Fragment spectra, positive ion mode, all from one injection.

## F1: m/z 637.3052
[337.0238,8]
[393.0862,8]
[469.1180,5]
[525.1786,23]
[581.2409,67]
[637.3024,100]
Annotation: Ion formula probably C33H51O8P2+. This ion alone may not settle the call. It comes off at 151 s.
Peak assignments: 337.0238 = C11H15O8P2+; 393.0862 = C15H23O8P2+; 469.1180 = C21H27O8P2+; 525.1786 = C25H35O8P2+; 581.2409 = C29H43O8P2+ loss of C4H8; 637.3024 = C33H51O8P2+ precursor

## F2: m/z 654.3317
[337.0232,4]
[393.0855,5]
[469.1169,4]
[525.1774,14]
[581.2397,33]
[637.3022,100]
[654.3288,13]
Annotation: [M+NH4]+ of C33H50O8P2; best candidate, uncertain: CC(C)(C)c1ccc(OP2(=O)OCC3(CO2)COP(=O)(Oc2ccc(C(C)(C)C)cc2C(C)(C)C)OC3)c(C(C)(C)C)c1. It comes off at 151 s.
Possible structures for C33H50O8P2 [M+NH4]+ (probability): CC(C)(C)c1ccc(OP2(=O)OCC3(CO2)COP(=O)(Oc2ccc(C(C)(C)C)cc2C(C)(C)C)OC3)c(C(C)(C)C)c1 (0.63); none of these (0.37)
Peak assignments: 393.0855 = C15H23O8P2+; 525.1774 = C25H35O8P2+; 581.2397 = C29H43O8P2+ loss of C4H11N; 637.3022 = C33H51O8P2+ loss of NH3; 654.3288 = C33H54NO8P2+ precursor

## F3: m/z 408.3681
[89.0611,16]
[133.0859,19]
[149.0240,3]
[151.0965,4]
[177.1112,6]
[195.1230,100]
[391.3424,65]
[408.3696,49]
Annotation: Tentatively 2-[2-[2-(2-tetradecoxyethoxy)ethoxy]ethoxy]ethanol, CCCCCCCCCCCCCCOCCOCCOCCOCCO or a related isomer (C22H46O5, [M+NH4]+). Likely class: Organooxygen compounds. It comes off at 152 s.
Possible structures for C22H46O5 [M+NH4]+ (probability): 2-[2-[2-(2-tetradecoxyethoxy)ethoxy]ethoxy]ethanol, CCCCCCCCCCCCCCOCCOCCOCCOCCO (0.51); none of these (0.49)
Peak assignments: 195.1230 = C8H19O5+; 391.3424 = C22H47O5+ loss of NH3; 408.3696 = C22H50NO5+ precursor

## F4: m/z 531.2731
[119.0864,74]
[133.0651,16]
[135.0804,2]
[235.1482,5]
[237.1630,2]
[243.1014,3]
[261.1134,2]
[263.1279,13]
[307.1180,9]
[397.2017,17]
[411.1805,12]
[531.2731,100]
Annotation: Ion formula probably C33H39O6+. This ion alone may not settle the call. It comes off at 153 s.
Peak assignments: 119.0864 = C9H11+; 133.0651 = C9H9O+; 235.1482 = C18H19+; 243.1014 = C15H15O3+; 263.1279 = C15H19O4+; 307.1180 = C16H19O6+; 397.2017 = C24H29O5+; 411.1805 = C24H27O6+; 531.2731 = C33H39O6+ precursor

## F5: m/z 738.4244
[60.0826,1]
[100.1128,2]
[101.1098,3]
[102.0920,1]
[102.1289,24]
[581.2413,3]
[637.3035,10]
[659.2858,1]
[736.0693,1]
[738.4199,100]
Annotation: Fragments with one fitting formula: 102.1289 C6H16N+, 100.1128 C6H14N+. Tentative formulas, best first: C35H64NO15+ 0.24. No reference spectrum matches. It comes off at 154 s.

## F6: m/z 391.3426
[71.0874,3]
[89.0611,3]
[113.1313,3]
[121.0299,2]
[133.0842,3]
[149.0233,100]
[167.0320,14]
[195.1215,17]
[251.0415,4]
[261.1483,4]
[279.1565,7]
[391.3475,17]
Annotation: Composition C22H47O5+; not identified further. This scan alone may not settle the call. It comes off at 155 s.

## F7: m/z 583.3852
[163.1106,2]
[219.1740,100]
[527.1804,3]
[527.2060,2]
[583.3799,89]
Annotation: Tentative formulas, best first: C33H51N4O5+ 0.13. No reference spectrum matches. It comes off at 156 s.

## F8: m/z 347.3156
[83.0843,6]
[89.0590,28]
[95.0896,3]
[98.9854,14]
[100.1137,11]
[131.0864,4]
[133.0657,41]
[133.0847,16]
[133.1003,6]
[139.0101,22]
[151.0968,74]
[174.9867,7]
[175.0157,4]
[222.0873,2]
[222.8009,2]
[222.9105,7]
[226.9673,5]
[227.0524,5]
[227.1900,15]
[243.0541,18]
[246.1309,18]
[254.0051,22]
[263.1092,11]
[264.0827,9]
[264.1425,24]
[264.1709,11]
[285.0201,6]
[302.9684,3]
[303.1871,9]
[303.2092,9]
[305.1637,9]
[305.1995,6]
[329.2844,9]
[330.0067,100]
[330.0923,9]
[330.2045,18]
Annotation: Composition C20H43O4+; not identified further. This scan alone may not settle the call. It comes off at 157 s.

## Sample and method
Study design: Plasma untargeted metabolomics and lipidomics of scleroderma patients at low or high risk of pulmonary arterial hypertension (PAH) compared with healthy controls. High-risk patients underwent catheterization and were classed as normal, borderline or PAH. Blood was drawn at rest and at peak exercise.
Run type: pooled QC
Method: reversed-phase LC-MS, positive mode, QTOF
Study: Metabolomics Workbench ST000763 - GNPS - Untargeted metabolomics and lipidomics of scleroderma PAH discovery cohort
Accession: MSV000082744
